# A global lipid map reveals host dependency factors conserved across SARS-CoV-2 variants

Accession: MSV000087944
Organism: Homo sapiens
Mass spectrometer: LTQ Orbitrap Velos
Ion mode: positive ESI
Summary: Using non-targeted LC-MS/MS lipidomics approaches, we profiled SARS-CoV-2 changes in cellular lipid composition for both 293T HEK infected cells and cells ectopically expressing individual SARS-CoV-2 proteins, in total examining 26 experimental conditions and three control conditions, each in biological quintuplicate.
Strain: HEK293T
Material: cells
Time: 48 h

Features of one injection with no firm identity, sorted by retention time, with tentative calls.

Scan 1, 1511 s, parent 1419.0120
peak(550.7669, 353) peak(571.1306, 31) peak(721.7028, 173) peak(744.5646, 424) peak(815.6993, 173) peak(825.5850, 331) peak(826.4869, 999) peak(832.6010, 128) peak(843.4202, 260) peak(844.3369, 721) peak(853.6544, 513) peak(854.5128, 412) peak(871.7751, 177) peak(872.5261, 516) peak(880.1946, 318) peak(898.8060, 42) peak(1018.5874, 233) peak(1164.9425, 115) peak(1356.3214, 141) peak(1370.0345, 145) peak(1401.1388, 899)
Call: Best ion formula, uncertain: C77H146NO17P2+. Some main peaks are unassigned, so the spectrum may be mixed.

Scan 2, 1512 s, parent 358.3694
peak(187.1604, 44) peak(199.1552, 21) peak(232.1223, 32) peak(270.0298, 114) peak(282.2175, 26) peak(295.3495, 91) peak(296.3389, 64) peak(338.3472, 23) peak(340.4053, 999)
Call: Best ion formula, uncertain: C22H48NO2+.

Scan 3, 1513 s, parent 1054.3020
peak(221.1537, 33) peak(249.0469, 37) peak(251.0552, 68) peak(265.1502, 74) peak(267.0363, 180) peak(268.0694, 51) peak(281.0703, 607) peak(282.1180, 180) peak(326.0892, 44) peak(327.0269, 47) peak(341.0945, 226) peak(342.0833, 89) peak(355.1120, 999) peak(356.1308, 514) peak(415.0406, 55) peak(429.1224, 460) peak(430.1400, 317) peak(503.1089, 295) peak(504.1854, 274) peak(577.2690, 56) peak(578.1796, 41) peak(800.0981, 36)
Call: Likely siloxane background ion. A better scan would help confirm this.

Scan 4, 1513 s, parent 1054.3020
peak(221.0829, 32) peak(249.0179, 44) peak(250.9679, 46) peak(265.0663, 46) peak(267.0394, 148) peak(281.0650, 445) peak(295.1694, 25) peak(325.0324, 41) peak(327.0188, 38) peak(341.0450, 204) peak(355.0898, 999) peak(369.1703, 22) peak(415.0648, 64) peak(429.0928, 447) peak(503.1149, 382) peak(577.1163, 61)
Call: Likely siloxane background ion. A better scan would help confirm this.

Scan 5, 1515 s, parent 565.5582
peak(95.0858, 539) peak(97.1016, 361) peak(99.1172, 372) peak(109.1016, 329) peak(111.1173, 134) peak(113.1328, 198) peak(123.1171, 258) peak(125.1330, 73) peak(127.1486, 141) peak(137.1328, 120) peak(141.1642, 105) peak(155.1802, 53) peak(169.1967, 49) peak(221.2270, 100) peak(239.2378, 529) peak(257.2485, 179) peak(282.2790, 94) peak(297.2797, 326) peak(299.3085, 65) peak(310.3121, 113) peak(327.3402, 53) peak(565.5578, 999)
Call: Candidate ion formulas, none certain: C37H73O3+, score 0.84. If right, neutral C37H72O3, [M+H]+. If C37H73O3+: fragment formulas: 297.2797 C19H37O2+, 257.2485 C16H33O2+, 239.2378 C16H31O+, 221.2270 C16H29+, 169.1967 C12H25+, 155.1802 C11H23+, 141.1642 C10H21+, 137.1328 C10H17+, 127.1486 C9H19+, 125.1330 C9H17+, 123.1171 C9H15+, 113.1328 C8H17+, 111.1173 C8H15+, 109.1016 C8H13+, 99.1172 C7H15+, 97.1016 C7H13+, 95.0858 C7H11+.

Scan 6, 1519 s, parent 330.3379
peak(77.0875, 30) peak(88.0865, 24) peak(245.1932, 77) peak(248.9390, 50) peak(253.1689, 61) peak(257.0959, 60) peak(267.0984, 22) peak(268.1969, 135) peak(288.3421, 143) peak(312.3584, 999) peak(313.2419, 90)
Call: Best ion formula, uncertain: C20H44NO2+. Some main peaks are unassigned, so the spectrum may be mixed.

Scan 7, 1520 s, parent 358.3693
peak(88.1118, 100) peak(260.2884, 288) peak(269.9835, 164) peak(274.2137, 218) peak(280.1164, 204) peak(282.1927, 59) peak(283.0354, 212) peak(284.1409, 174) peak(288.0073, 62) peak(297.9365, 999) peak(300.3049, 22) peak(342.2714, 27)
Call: Best ion formula, uncertain: C22H48NO2+.

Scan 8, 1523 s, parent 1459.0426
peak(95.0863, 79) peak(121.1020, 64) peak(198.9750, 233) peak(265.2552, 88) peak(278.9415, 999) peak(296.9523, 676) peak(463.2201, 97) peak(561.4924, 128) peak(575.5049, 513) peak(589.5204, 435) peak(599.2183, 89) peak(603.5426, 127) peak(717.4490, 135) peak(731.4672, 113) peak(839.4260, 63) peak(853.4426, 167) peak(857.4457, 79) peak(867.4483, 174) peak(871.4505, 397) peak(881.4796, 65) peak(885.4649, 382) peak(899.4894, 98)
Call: Small ions: 121.1020 C9H13+, 95.0863 C7H11+.

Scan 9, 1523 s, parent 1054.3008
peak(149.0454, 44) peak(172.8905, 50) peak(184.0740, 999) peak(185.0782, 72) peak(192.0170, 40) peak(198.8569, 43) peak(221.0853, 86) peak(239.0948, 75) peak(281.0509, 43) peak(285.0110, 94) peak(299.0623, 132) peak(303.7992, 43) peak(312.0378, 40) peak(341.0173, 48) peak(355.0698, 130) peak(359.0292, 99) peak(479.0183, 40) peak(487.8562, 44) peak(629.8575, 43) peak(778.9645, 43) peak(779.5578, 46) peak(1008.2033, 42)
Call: Likely siloxane background ion. A better scan would help confirm this.

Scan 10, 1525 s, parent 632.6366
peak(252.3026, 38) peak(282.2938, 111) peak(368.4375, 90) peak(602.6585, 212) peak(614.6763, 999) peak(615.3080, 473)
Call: Composition C42H82NO2+; not identified further. A better scan would help confirm this. Some main peaks are unassigned, so the spectrum may be mixed.

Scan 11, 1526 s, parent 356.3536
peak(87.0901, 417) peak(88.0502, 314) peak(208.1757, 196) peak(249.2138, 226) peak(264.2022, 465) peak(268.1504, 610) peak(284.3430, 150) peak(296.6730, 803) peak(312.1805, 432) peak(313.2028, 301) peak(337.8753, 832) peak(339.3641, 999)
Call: Composition C22H46NO2+; not identified further. Some main peaks are unassigned, so the spectrum may be mixed.

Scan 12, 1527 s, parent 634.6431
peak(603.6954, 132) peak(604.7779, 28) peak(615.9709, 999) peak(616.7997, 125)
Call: Best ion formula, uncertain: C42H82NO2+. The selected precursor is its M+2 isotope peak.

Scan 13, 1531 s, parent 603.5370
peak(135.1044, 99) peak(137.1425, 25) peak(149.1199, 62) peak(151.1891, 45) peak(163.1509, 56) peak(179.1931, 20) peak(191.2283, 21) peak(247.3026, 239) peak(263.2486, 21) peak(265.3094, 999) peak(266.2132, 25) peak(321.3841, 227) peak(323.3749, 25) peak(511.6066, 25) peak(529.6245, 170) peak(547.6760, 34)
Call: Composition C39H71O4+; not identified further. A better scan would help confirm this. Some main peaks are unassigned, so the spectrum may be mixed.

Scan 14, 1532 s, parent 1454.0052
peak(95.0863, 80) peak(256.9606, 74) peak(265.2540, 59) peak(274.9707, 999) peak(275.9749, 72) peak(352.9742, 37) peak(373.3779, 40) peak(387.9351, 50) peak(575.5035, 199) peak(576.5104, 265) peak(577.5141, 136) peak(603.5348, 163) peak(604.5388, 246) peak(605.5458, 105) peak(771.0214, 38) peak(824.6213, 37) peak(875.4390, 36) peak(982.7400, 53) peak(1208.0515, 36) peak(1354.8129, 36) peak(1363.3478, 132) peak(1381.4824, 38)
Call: Best ion formula, uncertain: C79H146NaO17P2+. The selected precursor is its M+2 isotope peak.

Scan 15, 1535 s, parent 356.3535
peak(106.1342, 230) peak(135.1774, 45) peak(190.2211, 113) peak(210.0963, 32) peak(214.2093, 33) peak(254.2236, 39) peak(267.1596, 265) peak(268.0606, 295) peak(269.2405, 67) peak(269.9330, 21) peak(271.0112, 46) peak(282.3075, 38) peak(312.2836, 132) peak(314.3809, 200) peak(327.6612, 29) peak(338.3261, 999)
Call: Composition C22H46NO2+; not identified further. Some main peaks are unassigned, so the spectrum may be mixed.

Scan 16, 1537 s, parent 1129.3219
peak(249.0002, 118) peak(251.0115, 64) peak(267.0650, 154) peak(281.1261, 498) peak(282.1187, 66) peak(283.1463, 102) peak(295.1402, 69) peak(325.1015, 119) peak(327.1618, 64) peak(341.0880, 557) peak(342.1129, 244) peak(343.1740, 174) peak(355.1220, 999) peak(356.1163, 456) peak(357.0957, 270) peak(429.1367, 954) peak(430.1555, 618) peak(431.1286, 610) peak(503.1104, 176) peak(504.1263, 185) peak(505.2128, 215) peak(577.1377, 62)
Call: Likely siloxane background ion. A better scan would help confirm this.

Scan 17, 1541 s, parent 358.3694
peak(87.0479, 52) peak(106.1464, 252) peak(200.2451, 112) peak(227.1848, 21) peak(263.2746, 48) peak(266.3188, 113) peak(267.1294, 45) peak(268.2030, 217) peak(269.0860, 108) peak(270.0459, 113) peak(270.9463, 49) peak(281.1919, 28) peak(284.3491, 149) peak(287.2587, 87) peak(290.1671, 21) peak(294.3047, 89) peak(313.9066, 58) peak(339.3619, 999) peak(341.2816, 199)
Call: Best ion formula, uncertain: C22H48NO2+. Some main peaks are unassigned, so the spectrum may be mixed.

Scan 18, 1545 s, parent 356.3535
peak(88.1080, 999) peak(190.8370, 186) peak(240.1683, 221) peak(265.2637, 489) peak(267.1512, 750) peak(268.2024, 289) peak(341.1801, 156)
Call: Composition C22H46NO2+; not identified further. Some main peaks are unassigned, so the spectrum may be mixed.

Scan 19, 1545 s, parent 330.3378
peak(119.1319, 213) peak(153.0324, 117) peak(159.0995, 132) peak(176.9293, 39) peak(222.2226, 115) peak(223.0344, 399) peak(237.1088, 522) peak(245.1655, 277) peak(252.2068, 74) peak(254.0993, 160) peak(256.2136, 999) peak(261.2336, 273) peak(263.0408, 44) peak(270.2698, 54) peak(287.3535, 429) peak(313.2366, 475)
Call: Best ion formula, uncertain: C20H44NO2+. Some main peaks are unassigned, so the spectrum may be mixed.

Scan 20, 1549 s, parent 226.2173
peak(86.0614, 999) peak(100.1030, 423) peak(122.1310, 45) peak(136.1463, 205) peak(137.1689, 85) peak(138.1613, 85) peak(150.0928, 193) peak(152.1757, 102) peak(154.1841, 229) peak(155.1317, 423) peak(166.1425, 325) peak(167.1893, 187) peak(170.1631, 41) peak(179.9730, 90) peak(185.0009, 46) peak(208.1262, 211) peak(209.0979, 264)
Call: Best ion formula, uncertain: C14H28NO+. A better scan would help confirm this. Some main peaks are unassigned, so the spectrum may be mixed.

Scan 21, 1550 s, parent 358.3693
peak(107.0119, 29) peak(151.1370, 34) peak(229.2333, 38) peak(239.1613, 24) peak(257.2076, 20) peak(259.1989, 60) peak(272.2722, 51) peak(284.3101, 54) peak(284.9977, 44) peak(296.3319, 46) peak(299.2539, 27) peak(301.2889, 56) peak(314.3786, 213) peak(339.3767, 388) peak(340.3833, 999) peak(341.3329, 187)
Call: Composition C22H48NO2+; not identified further. Some main peaks are unassigned, so the spectrum may be mixed.

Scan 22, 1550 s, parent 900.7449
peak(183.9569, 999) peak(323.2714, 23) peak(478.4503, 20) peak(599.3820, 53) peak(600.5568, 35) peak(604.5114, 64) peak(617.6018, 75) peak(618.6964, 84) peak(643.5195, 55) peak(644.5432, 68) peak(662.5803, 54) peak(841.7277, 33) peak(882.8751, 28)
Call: Best ion formula, uncertain: C52H103NO8P+. A better scan would help confirm this.
Annotated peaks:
- 617.6018 = C38H82O3P+
